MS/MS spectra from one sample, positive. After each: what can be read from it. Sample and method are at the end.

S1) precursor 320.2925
94.0646 1 C6H8N+
95.0856 5 C7H11+
97.1015 2 C7H13+
109.1011 3 C8H13+
123.1167 3 C9H15+ (loss of C12H23NO)
135.0801 3 C9H11O+ (loss of C12H27N)
147.0799 1 C10H11O+ (loss of C11H27N)
161.0530 1
184.0968 3
186.9957 1
234.0771 1
302.2842 3 C21H36N+ (loss of H2O)
320.2941 100 C21H38NO+ (precursor)
Interpretation: Tentative composition C21H38NO+. Retention 32.2 min.

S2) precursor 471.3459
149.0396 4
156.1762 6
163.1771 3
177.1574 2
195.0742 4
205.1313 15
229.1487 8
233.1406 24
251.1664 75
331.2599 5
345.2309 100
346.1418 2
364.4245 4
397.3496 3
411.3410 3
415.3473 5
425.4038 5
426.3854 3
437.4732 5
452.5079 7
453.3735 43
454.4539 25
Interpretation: Tentative composition C30H47O4+. This scan alone may not settle the call. Some main peaks are unassigned, so the spectrum may be mixed. Retention 32.3 min.

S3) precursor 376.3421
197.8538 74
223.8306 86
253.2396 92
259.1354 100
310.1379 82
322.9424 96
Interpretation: Tentative composition C21H46NO4+. This ion alone may not settle the call. Retention 32.4 min.

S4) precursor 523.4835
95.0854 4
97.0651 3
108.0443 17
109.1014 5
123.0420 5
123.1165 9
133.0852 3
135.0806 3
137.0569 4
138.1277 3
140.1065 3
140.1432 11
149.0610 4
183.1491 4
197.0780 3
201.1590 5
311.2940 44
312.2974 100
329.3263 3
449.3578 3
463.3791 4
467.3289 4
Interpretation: Small ions: 140.1432 C9H18N+, 123.1165 C9H15+. No confident formula. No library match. Retention 32.4 min.

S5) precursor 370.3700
116.1070 3
282.3152 2
322.3466 10 C22H44N+ (loss of CH4O2)
324.3259 12 C21H42NO+ (loss of C2H6O)
340.3573 100 C22H46NO+ (loss of CH2O)
370.3665 96 C23H48NO2+ (precursor)
Interpretation: Likely formula C23H47NO2 ([M+H]+, ion C23H48NO2+). Retention 32.5 min.

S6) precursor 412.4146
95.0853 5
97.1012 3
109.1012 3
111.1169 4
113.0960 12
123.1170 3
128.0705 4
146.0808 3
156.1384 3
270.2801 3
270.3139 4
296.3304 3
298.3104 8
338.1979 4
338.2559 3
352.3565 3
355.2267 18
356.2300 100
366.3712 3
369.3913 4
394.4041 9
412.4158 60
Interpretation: Tentative composition C26H54NO2+. Some main peaks are unassigned, so the spectrum may be mixed. Retention 32.5 min.

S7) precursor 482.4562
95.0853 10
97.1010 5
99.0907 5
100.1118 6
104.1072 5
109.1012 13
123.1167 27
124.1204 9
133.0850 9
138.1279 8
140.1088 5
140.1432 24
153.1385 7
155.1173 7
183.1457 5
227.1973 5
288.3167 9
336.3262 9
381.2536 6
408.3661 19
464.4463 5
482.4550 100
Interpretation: Losses from the precursor: H2O to 464.4463. Small ions: 153.1385 C9H17N2+, 140.1432 C9H18N+, 138.1279 C9H16N+, 123.1167 C9H15+, 109.1012 C8H13+, 104.1072 C5H14NO+, 100.1118 C6H14N+, 99.0907 C5H11N2+, 97.1010 C7H13+, 95.0853 C7H11+. Possible markers: 104.1072 (choline). No confident formula. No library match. Retention 32.6 min.

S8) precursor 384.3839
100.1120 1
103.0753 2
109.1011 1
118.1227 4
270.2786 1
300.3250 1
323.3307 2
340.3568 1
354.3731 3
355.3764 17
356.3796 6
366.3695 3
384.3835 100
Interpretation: Tentative composition C24H50NO2+. Retention 32.6 min.

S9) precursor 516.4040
102.0840 17
109.1004 22 C8H13+
113.9056 17
123.0799 24 C8H11O+
123.1167 24 C9H15+
128.1072 31 C7H14NO+
135.0821 22
165.1640 32 C12H21+
201.2192 21
205.1572 46 C14H21O+
209.1528 32 C13H21O2+
233.1544 49 C15H21O2+
251.1643 64 C15H23O3+
333.8572 19
345.2080 26 C21H29O4+ (loss of C11H25N)
389.3391 82 C26H45O2+ (loss of C6H9NO2)
404.3126 100
452.9677 20
459.3789 25
460.2690 56
498.4305 45
513.3931 25
Interpretation: Tentative composition C32H54NO4+. Retention 32.6 min.

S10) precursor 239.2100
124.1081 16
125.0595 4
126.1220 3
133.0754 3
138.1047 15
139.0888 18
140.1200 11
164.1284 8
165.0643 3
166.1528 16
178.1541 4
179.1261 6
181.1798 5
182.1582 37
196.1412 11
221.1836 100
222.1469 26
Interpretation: Ion formula C14H27N2O+; adduct and structure open. This scan alone may not settle the call. Some main peaks are unassigned, so the spectrum may be mixed. Retention 32.7 min.

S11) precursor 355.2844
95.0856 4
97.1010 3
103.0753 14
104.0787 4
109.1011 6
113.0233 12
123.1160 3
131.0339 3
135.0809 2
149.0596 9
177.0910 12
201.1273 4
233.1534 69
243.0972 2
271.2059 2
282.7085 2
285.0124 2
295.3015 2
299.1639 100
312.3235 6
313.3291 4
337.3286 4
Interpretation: Tentative composition C21H39O4+. This scan alone may not settle the call. Retention 32.7 min.

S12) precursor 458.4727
91.0542 9 C7H7+
212.2370 21 C14H30N+
339.3256 1
366.4092 41 C25H52N+ (loss of C7H8)
402.2280 4
440.3519 1
458.4718 100 C32H60N+ (precursor)
Interpretation: [M]+ of C32H60N; probably benzyl-didodecyl-methylazanium, CCCCCCCCCCCC[N+](C)(CCCCCCCCCCCC)Cc1ccccc1 or a near isomer. Class: Benzene and substituted derivatives. Retention 32.8 min.
Chance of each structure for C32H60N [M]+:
- benzyl-didodecyl-methylazanium, CCCCCCCCCCCC[N+](C)(CCCCCCCCCCCC)Cc1ccccc1: 75%
- other: 25%

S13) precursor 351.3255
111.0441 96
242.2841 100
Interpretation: Ion formula C23H43O2+; adduct and structure open. This scan alone may not settle the call. Some main peaks are unassigned, so the spectrum may be mixed. Retention 32.8 min.

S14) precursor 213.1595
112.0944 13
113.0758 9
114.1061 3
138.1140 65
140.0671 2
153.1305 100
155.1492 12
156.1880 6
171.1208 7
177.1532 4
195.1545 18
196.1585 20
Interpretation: Tentative composition C11H21N2O2+. Some main peaks are unassigned, so the spectrum may be mixed. Retention 32.8 min.

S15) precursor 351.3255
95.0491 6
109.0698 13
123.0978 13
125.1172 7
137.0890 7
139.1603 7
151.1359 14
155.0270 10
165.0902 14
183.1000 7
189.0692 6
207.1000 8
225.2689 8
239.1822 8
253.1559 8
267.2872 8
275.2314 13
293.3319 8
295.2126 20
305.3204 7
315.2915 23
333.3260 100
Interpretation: Ion formula C23H43O2+; adduct and structure open. This scan alone may not settle the call. Some main peaks are unassigned, so the spectrum may be mixed. Retention 32.8 min.

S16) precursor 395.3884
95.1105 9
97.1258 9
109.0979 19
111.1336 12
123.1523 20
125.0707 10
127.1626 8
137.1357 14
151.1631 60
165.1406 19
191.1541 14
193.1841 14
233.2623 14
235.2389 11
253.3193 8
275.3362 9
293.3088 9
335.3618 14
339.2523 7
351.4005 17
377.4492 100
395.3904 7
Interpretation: Ion formula C26H51O2+; adduct and structure open. This scan alone may not settle the call. Some main peaks are unassigned, so the spectrum may be mixed. Retention 32.9 min.

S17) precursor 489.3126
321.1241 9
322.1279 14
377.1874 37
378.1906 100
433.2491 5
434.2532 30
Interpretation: Ion formula C29H46O4P+; adduct and structure open. This scan alone may not settle the call. Some main peaks are unassigned, so the spectrum may be mixed. Retention 33.0 min.

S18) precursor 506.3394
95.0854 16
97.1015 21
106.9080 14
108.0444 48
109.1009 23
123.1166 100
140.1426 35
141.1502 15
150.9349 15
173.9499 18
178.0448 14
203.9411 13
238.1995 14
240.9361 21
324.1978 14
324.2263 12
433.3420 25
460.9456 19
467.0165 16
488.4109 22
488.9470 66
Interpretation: Small ions: 140.1426 C9H18N+, 123.1166 C9H15+, 109.1009 C8H13+, 97.1015 C7H13+, 95.0854 C7H11+. No confident formula. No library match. Retention 33.1 min.

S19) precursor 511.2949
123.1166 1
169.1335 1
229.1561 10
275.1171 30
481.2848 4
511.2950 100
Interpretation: Losses from the precursor: CH2O to 481.2848. Candidate ion formulas, none certain: C33H39N2O3+ 0.10. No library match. Retention 33.1 min.

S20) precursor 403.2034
100.1122 3
114.1277 2
146.1174 9
149.0596 3
160.1332 3
193.0861 2
197.0360 8 C9H10O3P+
291.0780 40 C15H16O4P+ (loss of C8H16)
347.1405 100 C19H24O4P+ (loss of C4H8)
403.2031 90 C23H32O4P+ (precursor)
Interpretation: Tentative composition C23H32O4P+. Retention 33.2 min.
Chance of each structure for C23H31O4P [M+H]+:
- Cc1cc2c(c(C(C)(C)C)c1)OP(=O)(O)Oc1c(cc(C)cc1C(C)(C)C)C2: 16%
- other: 84%

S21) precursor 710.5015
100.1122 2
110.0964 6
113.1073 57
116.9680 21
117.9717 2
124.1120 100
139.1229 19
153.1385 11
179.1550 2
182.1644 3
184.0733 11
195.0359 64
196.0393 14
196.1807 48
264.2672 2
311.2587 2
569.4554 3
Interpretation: Small ions: 153.1385 C9H17N2+, 139.1229 C8H15N2+, 124.1120 C8H14N+, 113.1073 C6H13N2+, 110.0964 C7H12N+. No confident formula. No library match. Retention 33.3 min.

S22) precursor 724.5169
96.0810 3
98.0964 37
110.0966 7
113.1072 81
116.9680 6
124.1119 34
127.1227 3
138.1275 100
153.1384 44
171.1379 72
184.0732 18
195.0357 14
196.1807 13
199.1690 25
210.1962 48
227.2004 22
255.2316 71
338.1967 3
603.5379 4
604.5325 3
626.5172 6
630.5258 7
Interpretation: Small ions: 153.1384 C9H17N2+, 138.1275 C9H16N+, 124.1119 C8H14N+, 113.1072 C6H13N2+, 110.0966 C7H12N+, 98.0964 C6H12N+. No confident formula. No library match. Retention 33.3 min.

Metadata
Organism: Homo sapiens
Acquired on: LTQ Orbitrap Velos
Time: 0 h
Material: primary human airway epithelial cells
Treatment: mock infection
Method: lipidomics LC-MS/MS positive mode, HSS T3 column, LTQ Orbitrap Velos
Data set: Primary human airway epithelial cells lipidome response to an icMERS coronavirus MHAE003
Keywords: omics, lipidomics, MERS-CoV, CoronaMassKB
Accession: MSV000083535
